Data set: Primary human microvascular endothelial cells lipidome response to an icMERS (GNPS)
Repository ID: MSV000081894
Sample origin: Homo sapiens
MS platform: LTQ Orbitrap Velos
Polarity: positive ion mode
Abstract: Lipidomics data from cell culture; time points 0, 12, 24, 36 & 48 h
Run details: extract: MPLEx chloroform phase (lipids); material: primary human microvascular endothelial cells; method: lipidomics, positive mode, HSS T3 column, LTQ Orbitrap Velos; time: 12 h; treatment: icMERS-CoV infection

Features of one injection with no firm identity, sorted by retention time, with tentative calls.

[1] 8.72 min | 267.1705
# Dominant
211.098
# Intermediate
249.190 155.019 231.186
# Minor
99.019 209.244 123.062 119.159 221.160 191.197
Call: Composition C12H28O4P+; not identified further. A better scan would help confirm this. Some main peaks are unassigned, so the spectrum may be mixed.

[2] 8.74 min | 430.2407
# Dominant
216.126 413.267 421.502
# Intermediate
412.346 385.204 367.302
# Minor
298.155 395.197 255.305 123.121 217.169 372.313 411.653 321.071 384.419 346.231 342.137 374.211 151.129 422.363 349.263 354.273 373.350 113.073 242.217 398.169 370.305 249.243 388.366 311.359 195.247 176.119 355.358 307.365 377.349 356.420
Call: Composition C21H36NO8+; not identified further. A better scan would help confirm this. Some main peaks are unassigned, so the spectrum may be mixed.

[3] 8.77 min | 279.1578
# Dominant
149.023 [C8H5O3+]
# Minor
137.096 [C9H13O+] 261.221
Call: C16H23O4+; most likely C16H22O4 as [M+H]+. No structure assigned. Estimated probability 0.98.
Chance of each structure for C16H22O4 [M+H]+: Dibutyl phthalate, CCCCOC(=O)c1ccccc1C(=O)OCCCC 0.30; Diisobutyl phthalate, CC(C)COC(=O)c1ccccc1C(=O)OCC(C)C 0.07; MEHP, CCCCC(CC)COC(=O)c1ccccc1C(=O)O 0.05; none of these 0.58

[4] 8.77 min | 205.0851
# Dominant
205.085 [precursor] 177.127 177.090 [C11H13O2+ (CO lost)]
# Intermediate
149.059 [C9H9O2+ (C3H4O lost)] 135.080 [C9H11O+ (C3H2O2 lost)] 177.054 [C10H9O3+ (C2H4 lost)] 159.080 [C11H11O+ (CH2O2 lost)] 135.116 187.111 149.132 149.096 [C10H13O+ (C2O2 lost)]
# Minor
121.101 [C9H13+ (C3O3 lost)] 163.111 163.147 107.048 [C7H7O+ (C5H6O2 lost)] 109.100 123.117 187.148 159.116 95.085 131.085 [C10H11+ (C2H2O3 lost)] 145.100 107.085 [C8H11+ (C4H2O3 lost)]
Call: Best ion formula, uncertain: C12H13O3+. Estimated probability 0.71.

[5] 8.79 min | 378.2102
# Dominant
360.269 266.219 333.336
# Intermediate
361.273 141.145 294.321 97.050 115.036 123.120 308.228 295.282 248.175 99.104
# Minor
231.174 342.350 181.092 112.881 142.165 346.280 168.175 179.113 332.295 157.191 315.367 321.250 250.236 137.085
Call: Small ions: 168.175 C11H22N+, 97.050 C3H5N4+.

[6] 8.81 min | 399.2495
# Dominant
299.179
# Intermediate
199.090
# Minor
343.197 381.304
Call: Composition C18H40O7P+; not identified further. A better scan would help confirm this.

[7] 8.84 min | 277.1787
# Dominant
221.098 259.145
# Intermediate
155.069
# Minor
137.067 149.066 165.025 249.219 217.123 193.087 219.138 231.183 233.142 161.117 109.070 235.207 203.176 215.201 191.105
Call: Composition C17H25O3+; not identified further. This ion alone may not settle the call. Some main peaks are unassigned, so the spectrum may be mixed.

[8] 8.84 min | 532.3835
# Dominant
133.086 277.215 [C18H29O2+] 165.091 [C10H13O2+] 233.189 [C16H25O+]
# Intermediate
403.232 [C20H35O8+] 121.064 [C8H9O+] 177.112 209.117 [C12H17O3+] 147.080 [C10H11O+] 515.357 [C28H51O8+ (NH3 lost)] 321.242
# Minor
359.205 [C18H31O7+] 315.179 [C16H27O6+] 191.106 [C12H15O2+] 259.205 [C18H27O+] 221.138 149.096 167.106 211.132 131.070 163.111 271.153 235.132 275.236 253.143 193.122
Call: [M+NH4]+ of C28H50O8, probably CC(C)(C)CC(C)(C)c1ccc(OCCOCCOCCOCCOCCOCCOCCO)cc1. Estimated probability 0.74.
Chance of each structure for C28H50O8 [M+NH4]+: CC(C)(C)CC(C)(C)c1ccc(OCCOCCOCCOCCOCCOCCOCCO)cc1 0.74; none of these 0.26

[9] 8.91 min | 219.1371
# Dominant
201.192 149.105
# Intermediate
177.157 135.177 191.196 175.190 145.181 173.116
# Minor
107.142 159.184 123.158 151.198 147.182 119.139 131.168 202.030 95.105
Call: Best ion formula, uncertain: C14H19O2+. A better scan would help confirm this. Some main peaks are unassigned, so the spectrum may be mixed.

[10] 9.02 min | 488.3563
# Dominant
133.086 359.205 [C18H31O7+] 277.216 165.091 [C10H13O2+] 121.064 [C8H9O+]
# Intermediate
233.189 [C16H25O+] 209.117 [C12H17O3+] 177.112 471.330 [C26H47O7+ (NH3 lost)] 147.080 [C10H11O+] 271.153 [C14H23O5+] 315.179 [C16H27O6+]
# Minor
321.241 191.106 [C12H15O2+] 149.096 259.205 221.138 167.107 235.132 253.143 163.111 227.127
Call: [M+NH4]+ of C26H46O7, probably CC(C)(C)CC(C)(C)c1ccc(OCCOCCOCCOCCOCCOCCO)cc1. Estimated probability 0.73.
Chance of each structure for C26H46O7 [M+NH4]+: CC(C)(C)CC(C)(C)c1ccc(OCCOCCOCCOCCOCCOCCO)cc1 0.73; none of these 0.27

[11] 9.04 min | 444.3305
# Dominant
315.179 [C16H27O6+] 133.086 165.091 [C10H13O2+]
# Intermediate
121.064 [C8H9O+] 277.216 209.117 [C12H17O3+] 233.189 [C16H25O+] 427.304 [C24H43O6+ (NH3 lost)]
# Minor
177.112 271.154 [C14H23O5+] 227.127 [C12H19O4+] 147.080 [C10H11O+] 343.130 360.126 321.241 370.107 123.116
Call: [M+NH4]+ of C24H42O6, probably CC(C)(C)CC(C)(C)c1ccc(OCCOCCOCCOCCOCCO)cc1. Estimated probability 0.71.
Chance of each structure for C24H42O6 [M+NH4]+: CC(C)(C)CC(C)(C)c1ccc(OCCOCCOCCOCCOCCO)cc1 0.71; CCCCCC(C)(C)c1ccc(OCCOCCOCCOCCOCCO)cc1 0.04; none of these 0.25

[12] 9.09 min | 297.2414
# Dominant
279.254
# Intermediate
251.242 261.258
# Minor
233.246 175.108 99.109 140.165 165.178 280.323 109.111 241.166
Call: Composition C18H33O3+; not identified further. A better scan would help confirm this. Some main peaks are unassigned, so the spectrum may be mixed.

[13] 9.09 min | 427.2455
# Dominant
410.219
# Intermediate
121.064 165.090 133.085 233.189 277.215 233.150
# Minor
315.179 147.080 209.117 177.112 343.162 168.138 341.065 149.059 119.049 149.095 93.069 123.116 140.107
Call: Neutral losses: NH3 to 410.219.

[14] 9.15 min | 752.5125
# Dominant
133.086 [C6H13O3+] 277.215 [C18H29O2+] 233.189 [C16H25O+]
# Intermediate
177.112 [C8H17O4+] 165.091 [C10H13O2+] 121.064 [C8H9O+] 147.080 [C10H11O+] 131.070 [C6H11O3+]
# Minor
259.205 [C18H27O+] 209.117 [C12H17O3+] 149.096 [C10H13O+] 191.106 [C12H15O2+] 175.096 [C8H15O4+] 321.242 [C20H33O3+] 193.122 275.236 211.132 117.090 167.106 163.111 221.138 752.508 [precursor] 303.230 231.173 235.132
Call: [M+NH4]+ of C38H70O13; a weak lead is CC(C)(C)CC(C)(C)c1ccc(OCCOCCOCCOCCOCCOCCOCCOCCOCCOCCOCCOCCO)cc1 or something close to it. Estimated probability 0.51.
Chance of each structure for C38H70O13 [M+NH4]+: CC(C)(C)CC(C)(C)c1ccc(OCCOCCOCCOCCOCCOCCOCCOCCOCCOCCOCCOCCO)cc1 0.25; CCCCCCCCc1ccc(OCCOCCOCCOCCOCCOCCOCCOCCOCCOCCOCCOCCO)cc1 0.17; none of these 0.58

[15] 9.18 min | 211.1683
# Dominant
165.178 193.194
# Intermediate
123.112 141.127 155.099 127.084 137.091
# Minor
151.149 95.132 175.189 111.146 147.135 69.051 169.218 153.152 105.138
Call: Composition C13H23O2+; not identified further. A better scan would help confirm this. Some main peaks are unassigned, so the spectrum may be mixed.

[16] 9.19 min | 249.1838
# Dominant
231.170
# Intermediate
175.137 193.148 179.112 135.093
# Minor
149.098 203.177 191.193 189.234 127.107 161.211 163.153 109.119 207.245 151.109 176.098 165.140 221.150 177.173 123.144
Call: Best ion formula, uncertain: C16H25O2+. A better scan would help confirm this.
